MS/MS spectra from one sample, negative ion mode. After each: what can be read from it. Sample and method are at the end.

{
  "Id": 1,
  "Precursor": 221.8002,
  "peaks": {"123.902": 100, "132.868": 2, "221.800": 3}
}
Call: Likely inorganic or metal-containing ion. Observed at 774 s. Collision energy 77.

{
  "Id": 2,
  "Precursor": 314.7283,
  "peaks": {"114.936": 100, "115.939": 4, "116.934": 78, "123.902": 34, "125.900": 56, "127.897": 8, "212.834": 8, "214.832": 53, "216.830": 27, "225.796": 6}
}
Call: Likely inorganic or metal-containing ion. Observed at 775 s. Collision energy 77.

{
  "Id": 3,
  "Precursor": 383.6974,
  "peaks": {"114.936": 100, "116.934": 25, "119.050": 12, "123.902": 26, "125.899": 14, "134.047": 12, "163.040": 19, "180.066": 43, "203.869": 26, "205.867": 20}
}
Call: Likely inorganic or metal-containing ion. Observed at 775 s. Collision energy 77.

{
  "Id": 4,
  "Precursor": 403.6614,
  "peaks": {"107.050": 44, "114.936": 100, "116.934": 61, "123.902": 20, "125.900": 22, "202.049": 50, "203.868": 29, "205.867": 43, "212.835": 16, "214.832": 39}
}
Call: Likely inorganic or metal-containing ion. Observed at 775 s. Collision energy 77.

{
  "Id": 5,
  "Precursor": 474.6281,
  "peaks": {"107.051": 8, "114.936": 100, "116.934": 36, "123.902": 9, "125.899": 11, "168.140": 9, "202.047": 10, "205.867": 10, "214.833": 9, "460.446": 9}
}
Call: Likely inorganic or metal-containing ion. Observed at 776 s. Collision energy 77.

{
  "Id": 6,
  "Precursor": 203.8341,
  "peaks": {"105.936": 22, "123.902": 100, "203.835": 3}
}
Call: Likely inorganic or metal-containing ion. Observed at 776 s. Collision energy 77.

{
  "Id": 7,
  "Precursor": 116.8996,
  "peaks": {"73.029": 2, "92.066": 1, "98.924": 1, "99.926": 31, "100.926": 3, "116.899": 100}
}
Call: Likely inorganic or metal-containing ion. Observed at 777 s. Collision energy 77.

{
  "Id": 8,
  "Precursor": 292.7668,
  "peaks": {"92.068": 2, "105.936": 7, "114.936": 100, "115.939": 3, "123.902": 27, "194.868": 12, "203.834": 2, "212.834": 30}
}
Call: Likely inorganic or metal-containing ion. Observed at 778 s. Collision energy 77.

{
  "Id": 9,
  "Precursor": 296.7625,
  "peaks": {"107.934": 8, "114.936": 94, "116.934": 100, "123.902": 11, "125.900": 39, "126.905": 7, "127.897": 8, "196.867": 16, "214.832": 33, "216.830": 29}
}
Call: Likely inorganic or metal-containing ion. Observed at 778 s. Collision energy 77.

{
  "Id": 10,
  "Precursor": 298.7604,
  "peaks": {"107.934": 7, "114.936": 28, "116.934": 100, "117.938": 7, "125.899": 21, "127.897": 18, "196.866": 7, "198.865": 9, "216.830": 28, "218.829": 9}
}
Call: Likely inorganic or metal-containing ion. Observed at 778 s. Collision energy 77.

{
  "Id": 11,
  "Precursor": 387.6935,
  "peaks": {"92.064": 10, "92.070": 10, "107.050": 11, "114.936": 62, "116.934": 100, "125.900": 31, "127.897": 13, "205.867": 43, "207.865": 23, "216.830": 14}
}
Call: Likely inorganic or metal-containing ion. Observed at 778 s. Collision energy 77.

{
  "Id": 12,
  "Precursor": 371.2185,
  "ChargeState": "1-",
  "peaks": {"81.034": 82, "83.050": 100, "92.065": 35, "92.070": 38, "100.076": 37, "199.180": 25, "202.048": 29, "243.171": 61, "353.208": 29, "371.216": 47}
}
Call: [M-H]- of C18H32N2O6; a weak lead is O=C(O)CCCCC(=O)NCCCCCCNC(=O)CCCCC(=O)O or something close to it. Observed at 779 s. Collision energy 77.
Fragment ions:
- 371.216 precursor
- 353.208 C18H29N2O5- loss of H2O
- 243.171 C12H23N2O3-
- 202.048 C8H10O6-•
- 199.180 C11H23N2O-
- 100.076 C5H10NO-
- 83.050 C5H7O-
- 81.034 C5H5O-
Possible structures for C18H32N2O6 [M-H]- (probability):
- 0.45 O=C(O)CCCCC(=O)NCCCCCCNC(=O)CCCCC(=O)O
- 0.55 something else

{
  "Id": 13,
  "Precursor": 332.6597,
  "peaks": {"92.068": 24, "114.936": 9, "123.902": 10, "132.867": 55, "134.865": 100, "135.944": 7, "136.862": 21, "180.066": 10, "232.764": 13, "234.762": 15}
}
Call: Likely inorganic or metal-containing ion. Observed at 779 s. Collision energy 77.

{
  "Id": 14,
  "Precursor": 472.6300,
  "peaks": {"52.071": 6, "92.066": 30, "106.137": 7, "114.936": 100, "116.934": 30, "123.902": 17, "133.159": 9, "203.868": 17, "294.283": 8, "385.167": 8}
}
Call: Likely inorganic or metal-containing ion. Observed at 779 s. Collision energy 77.

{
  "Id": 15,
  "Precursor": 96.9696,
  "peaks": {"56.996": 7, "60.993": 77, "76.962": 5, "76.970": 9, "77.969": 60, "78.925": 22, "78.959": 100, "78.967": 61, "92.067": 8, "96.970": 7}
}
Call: Precursor loses H2O to 78.959, HCl to 60.993. Observed at 781 s. Collision energy 77.

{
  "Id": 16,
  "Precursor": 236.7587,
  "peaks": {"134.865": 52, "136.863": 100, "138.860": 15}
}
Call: Likely inorganic or metal-containing ion. Observed at 782 s. Collision energy 77.

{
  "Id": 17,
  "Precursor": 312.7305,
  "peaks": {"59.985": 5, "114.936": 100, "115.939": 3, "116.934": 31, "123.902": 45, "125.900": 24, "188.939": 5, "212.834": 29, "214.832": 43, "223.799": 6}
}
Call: Likely inorganic or metal-containing ion. Observed at 782 s. Collision energy 77.

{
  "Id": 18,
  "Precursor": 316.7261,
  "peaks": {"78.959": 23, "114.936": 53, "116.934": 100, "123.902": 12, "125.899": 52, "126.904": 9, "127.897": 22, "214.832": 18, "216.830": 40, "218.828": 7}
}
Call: Likely inorganic or metal-containing ion. Observed at 782 s. Collision energy 77.

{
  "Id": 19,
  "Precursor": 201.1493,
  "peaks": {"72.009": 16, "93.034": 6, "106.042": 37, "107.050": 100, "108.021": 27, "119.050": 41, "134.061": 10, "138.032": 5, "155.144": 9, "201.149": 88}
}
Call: The ion is C11H21O3-. Observed at 784 s. Collision energy 77.

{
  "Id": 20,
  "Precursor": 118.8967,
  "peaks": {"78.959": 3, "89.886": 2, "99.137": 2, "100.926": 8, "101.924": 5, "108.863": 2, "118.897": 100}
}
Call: Likely inorganic or metal-containing ion. Observed at 784 s. Collision energy 77.

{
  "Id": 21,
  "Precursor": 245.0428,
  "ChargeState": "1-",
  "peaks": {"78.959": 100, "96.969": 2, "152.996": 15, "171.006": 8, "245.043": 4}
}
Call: [M-H]- of C6H15O8P; best candidate, uncertain: glycero-3-phospho-(1'-glycerol), O=P(O)(OCC(O)CO)OCC(O)CO. Observed at 785 s. Collision energy 77.
Fragment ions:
- 245.043 precursor
- 171.006 C3H8O6P- loss of C3H6O2
- 152.996 C3H6O5P- loss of C3H8O3
- 78.959 O3P-
Possible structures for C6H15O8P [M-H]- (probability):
- 0.56 glycero-3-phospho-(1'-glycerol), O=P(O)(OCC(O)CO)OCC(O)CO
- 0.08 bis(1,3-dihydroxypropan-2-yl) hydrogen phosphate, O=P(O)(OC(CO)CO)OC(CO)CO
- 0.36 something else

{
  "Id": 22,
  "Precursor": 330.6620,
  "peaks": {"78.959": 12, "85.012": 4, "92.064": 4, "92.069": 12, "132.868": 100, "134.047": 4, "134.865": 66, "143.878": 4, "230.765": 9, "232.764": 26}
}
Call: Likely inorganic or metal-containing ion. Observed at 786 s. Collision energy 77.

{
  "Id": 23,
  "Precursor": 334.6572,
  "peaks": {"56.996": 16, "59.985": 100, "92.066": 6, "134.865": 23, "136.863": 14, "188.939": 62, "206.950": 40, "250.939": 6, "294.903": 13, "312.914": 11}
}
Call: Likely inorganic or metal-containing ion. The spectrum may be mixed. Observed at 786 s. Collision energy 77.

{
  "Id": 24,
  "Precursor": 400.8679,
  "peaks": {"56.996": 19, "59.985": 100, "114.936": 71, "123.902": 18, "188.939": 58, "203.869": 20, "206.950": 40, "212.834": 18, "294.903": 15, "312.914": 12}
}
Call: Likely inorganic or metal-containing ion. The spectrum may be mixed. Observed at 787 s. Collision energy 77.

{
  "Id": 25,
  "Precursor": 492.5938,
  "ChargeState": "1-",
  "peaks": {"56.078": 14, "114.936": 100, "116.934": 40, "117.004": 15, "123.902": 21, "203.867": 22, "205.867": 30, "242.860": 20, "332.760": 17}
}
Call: Likely inorganic or metal-containing ion. Observed at 787 s. Collision energy 77.

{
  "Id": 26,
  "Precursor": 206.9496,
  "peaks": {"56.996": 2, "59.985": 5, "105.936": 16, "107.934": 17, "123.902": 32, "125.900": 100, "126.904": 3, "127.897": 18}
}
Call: Likely inorganic or metal-containing ion. Observed at 789 s. Collision energy 77.

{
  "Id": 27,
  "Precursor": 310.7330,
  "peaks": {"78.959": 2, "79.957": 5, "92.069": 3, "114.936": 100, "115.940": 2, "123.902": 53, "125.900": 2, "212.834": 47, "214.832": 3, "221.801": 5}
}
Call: Likely inorganic or metal-containing ion. Observed at 790 s. Collision energy 77.

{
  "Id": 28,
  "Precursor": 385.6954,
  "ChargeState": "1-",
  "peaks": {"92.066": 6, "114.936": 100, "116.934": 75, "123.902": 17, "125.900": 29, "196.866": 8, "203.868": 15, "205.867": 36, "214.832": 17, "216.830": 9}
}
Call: Likely inorganic or metal-containing ion. Observed at 790 s. Collision energy 77.

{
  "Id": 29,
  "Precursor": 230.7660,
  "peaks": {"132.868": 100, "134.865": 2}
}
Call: Likely inorganic or metal-containing ion. Observed at 793 s. Collision energy 77.

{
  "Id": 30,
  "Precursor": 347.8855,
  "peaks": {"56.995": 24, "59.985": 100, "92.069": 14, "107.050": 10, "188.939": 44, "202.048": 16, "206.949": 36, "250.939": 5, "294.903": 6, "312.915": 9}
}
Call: Likely inorganic or metal-containing ion. Observed at 794 s. Collision energy 77.

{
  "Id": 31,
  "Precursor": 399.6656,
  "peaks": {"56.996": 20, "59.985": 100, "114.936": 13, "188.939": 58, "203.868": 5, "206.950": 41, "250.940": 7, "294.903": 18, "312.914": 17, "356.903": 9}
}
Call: Likely inorganic or metal-containing ion. Observed at 794 s. Collision energy 77.

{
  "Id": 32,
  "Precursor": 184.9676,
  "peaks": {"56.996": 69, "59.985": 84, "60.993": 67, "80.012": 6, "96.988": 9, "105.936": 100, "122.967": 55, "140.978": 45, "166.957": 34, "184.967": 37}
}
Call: Precursor loses H2O to 166.957, CO2 to 140.978. Observed at 800 s. Collision energy 77.

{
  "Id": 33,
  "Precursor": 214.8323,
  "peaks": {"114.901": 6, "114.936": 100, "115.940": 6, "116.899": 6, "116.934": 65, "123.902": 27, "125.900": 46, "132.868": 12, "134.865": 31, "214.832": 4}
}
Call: Likely inorganic or metal-containing ion. Observed at 800 s. Collision energy 77.

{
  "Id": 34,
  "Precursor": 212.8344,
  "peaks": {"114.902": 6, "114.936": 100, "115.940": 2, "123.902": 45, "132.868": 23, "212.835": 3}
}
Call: Likely inorganic or metal-containing ion. Observed at 800 s. Collision energy 77.

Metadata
MS platform: Thermo Q Exactive Orbitrap
Method: MS/MS negative mode
Run type: pooled QC
This injection: material: Cultured cells; chromatography: HILIC; SeQuant ZIC-pHILIC (150 x 4.2 mm, 5 um)
Study: Chemoresistant Cancer Cell Lines are Characterized by Migratory, Amino Acid Metabolism, Protein Catabolism and IFN1 Signalling Perturbations
